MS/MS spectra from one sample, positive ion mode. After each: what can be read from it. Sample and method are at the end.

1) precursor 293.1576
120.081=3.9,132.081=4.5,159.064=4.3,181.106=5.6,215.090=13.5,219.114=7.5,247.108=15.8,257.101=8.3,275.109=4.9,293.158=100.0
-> Fragments with one fitting formula: 120.081 C8H10N+. It comes off at 430 s.

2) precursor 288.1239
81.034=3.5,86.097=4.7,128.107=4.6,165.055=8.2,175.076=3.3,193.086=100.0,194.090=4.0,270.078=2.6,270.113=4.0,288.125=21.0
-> Best ion formula, uncertain: C16H18NO4+. A better scan would help confirm this. It comes off at 430 s.
Peaks: 86.097 = C5H12N+; 165.055 = C9H9O3+; 193.086 = C11H13O3+ (loss of C5H5NO); 270.113 = C16H16NO3+ (loss of H2O); 288.125 = C16H18NO4+ (precursor)

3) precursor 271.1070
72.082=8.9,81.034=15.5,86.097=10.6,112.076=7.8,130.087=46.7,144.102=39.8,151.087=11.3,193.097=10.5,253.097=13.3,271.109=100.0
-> Best ion formula, uncertain: C15H15N2O3+. This ion alone may not settle the call. It comes off at 436 s.

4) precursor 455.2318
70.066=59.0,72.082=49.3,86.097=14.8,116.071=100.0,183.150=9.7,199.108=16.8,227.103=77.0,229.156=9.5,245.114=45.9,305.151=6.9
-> Fragments with one fitting formula: 116.071 C5H10NO2+, 86.097 C5H12N+, 72.082 C4H10N+, 70.066 C4H8N+. Formula candidates: C21H35N4O5S+, score 0.21. It comes off at 436 s.

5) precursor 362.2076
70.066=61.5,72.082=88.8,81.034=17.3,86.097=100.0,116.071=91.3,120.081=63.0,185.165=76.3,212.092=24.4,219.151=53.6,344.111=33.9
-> Tentatively Val-Phe-Pro, CC(C)C(N)C(=O)NC(Cc1ccccc1)C(=O)N1CCCC1C(=O)O or a related isomer (C19H27N3O4, [M+H]+). Class: Carboxylic acids and derivatives. It comes off at 440 s.
Peaks: 70.066 = C4H8N+; 72.082 = C4H10N+; 81.034 = C5H5O+; 86.097 = C5H12N+; 116.071 = C5H10NO2+; 120.081 = C8H10N+; 185.165 = C10H21N2O+; 212.092 = C10H14NO4+; 219.151 = C13H19N2O+
Ranked candidates for C19H27N3O4 [M+H]+: Val-Phe-Pro, CC(C)C(N)C(=O)NC(Cc1ccccc1)C(=O)N1CCCC1C(=O)O: 0.43; something else: 0.57

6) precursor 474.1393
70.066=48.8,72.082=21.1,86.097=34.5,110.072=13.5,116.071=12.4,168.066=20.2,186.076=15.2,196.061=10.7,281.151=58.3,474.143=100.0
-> Fragments with one fitting formula: 168.066 C8H10NO3+, 116.071 C5H10NO2+, 110.072 C5H8N3+, 86.097 C5H12N+, 72.082 C4H10N+, 70.066 C4H8N+. It comes off at 444 s.

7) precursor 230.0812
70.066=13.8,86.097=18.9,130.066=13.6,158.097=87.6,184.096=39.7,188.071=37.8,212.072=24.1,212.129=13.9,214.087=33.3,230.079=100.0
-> Precursor loses H2O to 212.072, C2H2O to 188.071. Fragments with one fitting formula: 158.097 C11H12N+, 130.066 C9H8N+, 86.097 C5H12N+, 70.066 C4H8N+. It comes off at 444 s.

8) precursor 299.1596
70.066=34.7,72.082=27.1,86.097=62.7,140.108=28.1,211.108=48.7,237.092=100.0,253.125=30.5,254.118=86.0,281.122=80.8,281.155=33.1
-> Best ion formula, uncertain: C14H23N2O5+. It comes off at 444 s.
Peaks: 70.066 = C4H8N+; 72.082 = C4H10N+; 86.097 = C5H12N+; 140.108 = C8H14NO+; 211.108 = C10H15N2O3+ (loss of C4H8O2)

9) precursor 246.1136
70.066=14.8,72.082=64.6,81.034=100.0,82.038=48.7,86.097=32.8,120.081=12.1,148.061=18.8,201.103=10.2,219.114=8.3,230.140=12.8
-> Best ion formula, uncertain: C14H16NO3+. A better scan would help confirm this. It comes off at 444 s.
Peaks: 70.066 = C4H8N+; 72.082 = C4H10N+; 81.034 = C5H5O+; 120.081 = C8H10N+

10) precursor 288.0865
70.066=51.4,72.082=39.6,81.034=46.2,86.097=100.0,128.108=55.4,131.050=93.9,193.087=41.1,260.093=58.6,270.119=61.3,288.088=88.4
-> Ion C15H14NO5+, likely [M+H]+ of C15H13NO5; structure open. It comes off at 445 s.

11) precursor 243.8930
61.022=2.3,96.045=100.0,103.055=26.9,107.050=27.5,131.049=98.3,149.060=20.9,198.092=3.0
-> Not annotated. It comes off at 445 s.

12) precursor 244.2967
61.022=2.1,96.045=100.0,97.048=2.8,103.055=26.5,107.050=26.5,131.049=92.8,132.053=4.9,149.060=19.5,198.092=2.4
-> Not annotated. It comes off at 445 s.

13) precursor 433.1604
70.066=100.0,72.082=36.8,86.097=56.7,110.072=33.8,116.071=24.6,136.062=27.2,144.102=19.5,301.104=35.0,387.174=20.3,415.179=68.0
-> Fragments with one fitting formula: 144.102 C7H14NO2+, 116.071 C5H10NO2+, 110.072 C5H8N3+, 86.097 C5H12N+, 72.082 C4H10N+, 70.066 C4H8N+. It comes off at 448 s.

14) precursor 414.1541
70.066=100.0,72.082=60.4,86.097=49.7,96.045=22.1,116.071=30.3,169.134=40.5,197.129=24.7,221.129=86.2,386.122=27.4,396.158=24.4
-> Fragments with one fitting formula: 169.134 C9H17N2O+, 116.071 C5H10NO2+, 96.045 C5H6NO+, 86.097 C5H12N+, 72.082 C4H10N+, 70.066 C4H8N+. It comes off at 448 s.

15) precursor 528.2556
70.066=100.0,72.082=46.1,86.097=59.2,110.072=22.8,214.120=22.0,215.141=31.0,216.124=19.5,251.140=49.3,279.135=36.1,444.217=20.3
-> Fragments with one fitting formula: 110.072 C5H8N3+, 86.097 C5H12N+, 72.082 C4H10N+, 70.066 C4H8N+. It comes off at 449 s.

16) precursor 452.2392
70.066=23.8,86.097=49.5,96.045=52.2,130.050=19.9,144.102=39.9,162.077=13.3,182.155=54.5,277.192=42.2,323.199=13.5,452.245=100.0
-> Precursor loses C5H7NO3 to 323.199. Formula candidates: C22H34N3O7+, score 0.55. If right, neutral C22H33N3O7, [M+H]+. If C22H34N3O7+: fragments: 323.199 C17H27N2O4+, 277.192 C16H25N2O2+, 182.155 C11H20NO+, 162.077 C6H12NO4+, 144.102 C7H14NO2+, 130.050 C5H8NO3+, 96.045 C5H6NO+, 86.097 C5H12N+, 70.066 C4H8N+. It comes off at 449 s.

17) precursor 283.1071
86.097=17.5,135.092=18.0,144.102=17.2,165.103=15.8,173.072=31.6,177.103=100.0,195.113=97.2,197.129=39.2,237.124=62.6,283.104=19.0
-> Fragments with one fitting formula: 165.103 C9H13N2O+, 144.102 C7H14NO2+, 135.092 C8H11N2+, 86.097 C5H12N+. It comes off at 450 s.

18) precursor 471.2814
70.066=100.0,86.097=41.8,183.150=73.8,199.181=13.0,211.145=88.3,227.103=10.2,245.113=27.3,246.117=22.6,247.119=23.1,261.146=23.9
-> Ion C22H39N4O7+, likely [M+H]+ of C22H38N4O7; structure open. A better scan would help confirm this. It comes off at 451 s.
Peaks: 70.066 = C4H8N+; 86.097 = C5H12N+; 183.150 = C10H19N2O+; 199.181 = C11H23N2O+; 211.145 = C11H19N2O2+; 227.103 = C10H15N2O4+; 246.117 = C17H14N2+•; 247.119 = C11H19O6+; 261.146 = C11H21N2O5+

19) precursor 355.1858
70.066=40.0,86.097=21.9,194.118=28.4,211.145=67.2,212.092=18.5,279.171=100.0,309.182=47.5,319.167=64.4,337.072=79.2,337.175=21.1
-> Ion C17H27N2O6+, likely [M+H]+ of C17H26N2O6; structure open. It comes off at 452 s.
Peaks: 70.066 = C4H8N+; 86.097 = C5H12N+; 194.118 = C11H16NO2+; 211.145 = C11H19N2O2+; 212.092 = C10H14NO4+; 279.171 = C15H23N2O3+ (loss of C2H4O3); 309.182 = C16H25N2O4+ (loss of CH2O2); 319.167 = C17H23N2O4+ (loss of 2 H2O)

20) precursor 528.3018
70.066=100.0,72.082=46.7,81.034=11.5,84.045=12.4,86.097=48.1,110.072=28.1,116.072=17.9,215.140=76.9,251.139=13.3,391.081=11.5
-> Fragments with one fitting formula: 116.072 C5H10NO2+, 110.072 C5H8N3+, 86.097 C5H12N+, 84.045 C4H6NO+, 81.034 C5H5O+, 72.082 C4H10N+, 70.066 C4H8N+. It comes off at 455 s.

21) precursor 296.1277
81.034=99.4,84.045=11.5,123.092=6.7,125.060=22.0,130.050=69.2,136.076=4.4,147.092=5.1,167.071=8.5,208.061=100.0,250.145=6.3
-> Fragments with one fitting formula: 147.092 C9H11N2+, 130.050 C5H8NO3+, 125.060 C7H9O2+, 123.092 C7H11N2+, 84.045 C4H6NO+, 81.034 C5H5O+. It comes off at 455 s.

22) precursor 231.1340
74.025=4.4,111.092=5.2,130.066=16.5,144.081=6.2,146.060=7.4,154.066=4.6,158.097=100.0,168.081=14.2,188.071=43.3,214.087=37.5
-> Fragments with one fitting formula: 111.092 C6H11N2+. It comes off at 455 s.

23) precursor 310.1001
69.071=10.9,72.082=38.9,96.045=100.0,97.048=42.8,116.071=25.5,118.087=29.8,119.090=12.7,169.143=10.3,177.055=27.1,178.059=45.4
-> Precursor loses C5H8O4 to 178.059. Fragments with one fitting formula: 118.087 C5H12NO2+, 116.071 C5H10NO2+, 96.045 C5H6NO+, 72.082 C4H10N+, 69.071 C5H9+. It comes off at 456 s.

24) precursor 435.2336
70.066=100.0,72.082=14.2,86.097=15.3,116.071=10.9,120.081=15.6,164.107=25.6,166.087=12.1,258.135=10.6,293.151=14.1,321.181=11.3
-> Fragments with one fitting formula: 120.081 C8H10N+, 116.071 C5H10NO2+, 86.097 C5H12N+, 72.082 C4H10N+, 70.066 C4H8N+. Formula candidates: C19H35N2O9+, score 0.40. It comes off at 456 s.

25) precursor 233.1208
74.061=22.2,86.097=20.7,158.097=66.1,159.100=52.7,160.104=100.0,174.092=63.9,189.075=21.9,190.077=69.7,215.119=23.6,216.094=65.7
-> No confident match or formula. It comes off at 457 s.

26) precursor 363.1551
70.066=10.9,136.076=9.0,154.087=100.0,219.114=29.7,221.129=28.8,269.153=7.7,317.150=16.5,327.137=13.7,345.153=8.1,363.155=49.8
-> Best ion formula, uncertain: C18H23N2O6+. It comes off at 458 s.
Peaks: 70.066 = C4H8N+; 136.076 = C8H10NO+; 154.087 = C8H12NO2+; 219.114 = C12H15N2O2+; 221.129 = C12H17N2O2+; 317.150 = C17H21N2O4+ (loss of CH2O2); 327.137 = C18H19N2O4+ (loss of 2 H2O); 363.155 = C18H23N2O6+ (precursor)

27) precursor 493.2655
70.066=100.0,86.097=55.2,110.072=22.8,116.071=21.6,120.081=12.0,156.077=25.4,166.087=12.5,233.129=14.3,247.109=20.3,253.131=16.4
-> Ion C24H37N4O7+, likely [M+H]+ of C24H36N4O7; structure open. It comes off at 458 s.
Peaks: 70.066 = C4H8N+; 86.097 = C5H12N+; 110.072 = C5H8N3+; 116.071 = C5H10NO2+; 120.081 = C8H10N+; 156.077 = C6H10N3O2+; 166.087 = C9H12NO2+; 233.129 = C13H17N2O2+; 247.109 = C13H15N2O3+; 253.131 = C11H17N4O3+

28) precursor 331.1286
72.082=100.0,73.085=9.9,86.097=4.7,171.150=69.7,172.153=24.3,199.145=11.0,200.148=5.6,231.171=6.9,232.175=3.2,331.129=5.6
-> Best ion formula, uncertain: C17H19N2O5+. This ion alone may not settle the call. It comes off at 459 s.

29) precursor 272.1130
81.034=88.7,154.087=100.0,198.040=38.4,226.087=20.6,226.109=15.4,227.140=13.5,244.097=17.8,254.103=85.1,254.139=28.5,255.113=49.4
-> Ion C12H18NO6+, likely [M+H]+ of C12H17NO6; structure open. It comes off at 459 s.
Peaks: 81.034 = C5H5O+; 154.087 = C8H12NO2+; 198.040 = C8H8NO5+ (loss of C4H10O); 226.109 = C11H16NO4+ (loss of CH2O2); 254.103 = C12H16NO5+ (loss of H2O)

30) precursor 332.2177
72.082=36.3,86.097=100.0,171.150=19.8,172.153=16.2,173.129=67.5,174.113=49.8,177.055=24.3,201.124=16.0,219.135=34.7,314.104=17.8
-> Ion C15H30N3O5+, likely [M+H]+ of C15H29N3O5; structure open. It comes off at 459 s.
Peaks: 72.082 = C4H10N+; 86.097 = C5H12N+; 171.150 = C9H19N2O+; 173.129 = C8H17N2O2+; 174.113 = C8H16NO3+; 177.055 = C10H9O3+; 201.124 = C9H17N2O3+; 219.135 = C9H19N2O4+
Ranked candidates for C15H29N3O5 [M+H]+: Ser-Ile-Ile, CCC(C)C(NC(=O)C(NC(=O)C(N)CO)C(C)CC)C(=O)O: 0.04; Ser-Leu-Leu, CC(C)CC(NC(=O)C(CC(C)C)NC(=O)C(N)CO)C(=O)O: 0.04; Thr-Val-Ile, CCC(C)C(NC(=O)C(NC(=O)C(N)C(C)O)C(C)C)C(=O)O: 0.04; Ile-Ser-Ile, CCC(C)C(N)C(=O)NC(CO)C(=O)NC(C(=O)O)C(C)CC: 0.04; Ser-Leu-Ile, CCC(C)C(NC(=O)C(CC(C)C)NC(=O)C(N)CO)C(=O)O: 0.03; something else: 0.81

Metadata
Source given for the study: cereal vinegar sediment (food)
Mass spectrometer: Q Exactive HF-X
Extract: 80% methanol
Method: positive mode, HSS T3, Q Exactive HF-X
Material: cereal vinegar sediment
Project: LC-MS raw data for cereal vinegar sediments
